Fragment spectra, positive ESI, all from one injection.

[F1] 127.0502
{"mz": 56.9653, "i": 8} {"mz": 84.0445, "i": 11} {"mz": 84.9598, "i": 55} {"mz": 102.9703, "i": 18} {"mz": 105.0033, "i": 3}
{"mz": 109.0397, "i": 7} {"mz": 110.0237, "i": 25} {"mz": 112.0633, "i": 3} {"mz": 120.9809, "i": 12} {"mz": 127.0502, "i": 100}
[M+H]+ of C5H6N2O2, probably Thymine, Cc1cnc(O)nc1O. Retention 0.4 min.

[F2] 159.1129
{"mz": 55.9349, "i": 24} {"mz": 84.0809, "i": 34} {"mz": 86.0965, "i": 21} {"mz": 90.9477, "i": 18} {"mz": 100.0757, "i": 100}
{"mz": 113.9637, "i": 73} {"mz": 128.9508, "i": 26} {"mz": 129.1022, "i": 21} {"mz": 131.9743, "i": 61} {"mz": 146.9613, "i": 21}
Ion C7H15N2O2+, likely [M+H]+ of C7H14N2O2; structure open. Some main peaks are unassigned, so the spectrum may be mixed. Retention 0.4 min.

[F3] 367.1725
{"mz": 72.0810, "i": 60} [C4H10N+] {"mz": 102.0550, "i": 79} [C4H8NO2+] {"mz": 118.0861, "i": 62} [C5H12NO2+] {"mz": 136.0756, "i": 71} [C8H10NO+] {"mz": 159.1133, "i": 45} [C7H15N2O2+]
{"mz": 182.0815, "i": 36} [C9H12NO3+] {"mz": 183.1129, "i": 48} [C9H15N2O2+] {"mz": 205.1182, "i": 100} [C8H17N2O4+] {"mz": 229.1188, "i": 53} [C10H17N2O4+] {"mz": 247.1287, "i": 44} [C10H19N2O5+]
Best ion formula, uncertain: C14H27N2O9+. This scan alone may not settle the call. Retention 0.5 min.

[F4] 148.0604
{"mz": 79.0544, "i": 11} {"mz": 84.0445, "i": 100} [C4H6NO+ (loss of CH2O2 + H2O)] {"mz": 84.0809, "i": 40} {"mz": 88.0393, "i": 7} [C3H6NO2+ (loss of C2H4O2)] {"mz": 102.0550, "i": 32} [C4H8NO2+ (loss of CH2O2)]
{"mz": 103.0542, "i": 30} {"mz": 107.0492, "i": 17} {"mz": 120.0808, "i": 15} {"mz": 130.0499, "i": 27} [C5H8NO3+ (loss of H2O)] {"mz": 130.0863, "i": 10}
[M+H]+ of C5H9NO4, probably glutamic acid, NC(CCC(=O)O)C(=O)O. Class: Carboxylic acids and derivatives. Retention 0.5 min.
Possible structures for C5H9NO4 [M+H]+ (probability): glutamic acid, NC(CCC(=O)O)C(=O)O 0.81 | none of these 0.19

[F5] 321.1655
{"mz": 70.0655, "i": 17} [C4H8N+] {"mz": 72.0811, "i": 16} [C4H10N+] {"mz": 74.0604, "i": 14} [C3H8NO+] {"mz": 86.0965, "i": 82} [C5H12N+] {"mz": 164.1071, "i": 28} [C10H14NO+]
{"mz": 173.1286, "i": 96} [C8H17N2O2+] {"mz": 200.1279, "i": 23} [C10H18NO3+] {"mz": 201.1232, "i": 17} [C9H17N2O3+] {"mz": 261.1227, "i": 15} {"mz": 267.1339, "i": 100} [C13H19N2O4+ (loss of 3 H2O)]
Ion C13H25N2O7+, likely [M+H]+ of C13H24N2O7; structure open. This scan alone may not settle the call. Retention 0.4 min.

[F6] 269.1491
{"mz": 60.0449, "i": 8} [C2H6NO+] {"mz": 69.0451, "i": 17} [C3H5N2+] {"mz": 101.0598, "i": 11} [C5H9O2+] {"mz": 110.0713, "i": 21} {"mz": 136.0757, "i": 9} [C8H10NO+]
{"mz": 152.0568, "i": 10} {"mz": 165.0549, "i": 7} [C9H9O3+] {"mz": 169.0973, "i": 28} [C8H13N2O2+] {"mz": 182.0813, "i": 13} [C9H12NO3+ (loss of C4H9NO)] {"mz": 269.1495, "i": 100} [C13H21N2O4+ precursor]
Best ion formula, uncertain: C13H21N2O4+. The call may need more than this one scan. Retention 0.5 min.

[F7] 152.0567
{"mz": 84.0809, "i": 2} {"mz": 100.0243, "i": 3} {"mz": 105.0033, "i": 2} {"mz": 110.0350, "i": 18} [C4H4N3O+ (loss of CH2N2)] {"mz": 118.0350, "i": 2}
{"mz": 128.0193, "i": 5} {"mz": 128.0455, "i": 7} {"mz": 129.0201, "i": 2} {"mz": 135.0298, "i": 2} [C5H3N4O+ (loss of NH3)] {"mz": 152.0567, "i": 100} [C5H6N5O+ precursor]
Ion formula C5H6N5O+; adduct and structure open. This scan alone may not settle the call. Retention 0.4 min.

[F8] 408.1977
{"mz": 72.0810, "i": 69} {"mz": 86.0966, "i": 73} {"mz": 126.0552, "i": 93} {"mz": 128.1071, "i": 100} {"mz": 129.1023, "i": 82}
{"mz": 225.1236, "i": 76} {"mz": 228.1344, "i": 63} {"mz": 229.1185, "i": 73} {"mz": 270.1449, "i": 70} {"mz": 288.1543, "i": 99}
Mass differences fit C6H12O6 to 228.1344. By mass alone: 129.1023 C6H13N2O+, 128.1071 C7H14NO+, 126.0552 C6H8NO2+, 86.0966 C5H12N+, 72.0810 C4H10N+. Possible markers: 86.0966 (leucine or isoleucine immonium). Tentative formulas, best first: C16H30N3O9+ (100% of fragment height). Retention 0.5 min.

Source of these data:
Source: Rattus norvegicus
Mass spectrometer: maXis
Study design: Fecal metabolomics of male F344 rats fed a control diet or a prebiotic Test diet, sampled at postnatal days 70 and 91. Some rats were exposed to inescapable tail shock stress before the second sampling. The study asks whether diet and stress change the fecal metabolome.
This injection: method: C18 reverse-phase LC-MS/MS, positive polarity; material: feces
Title: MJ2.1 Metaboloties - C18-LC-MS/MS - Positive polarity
Tags: MJ2.1 metabolites
Accession: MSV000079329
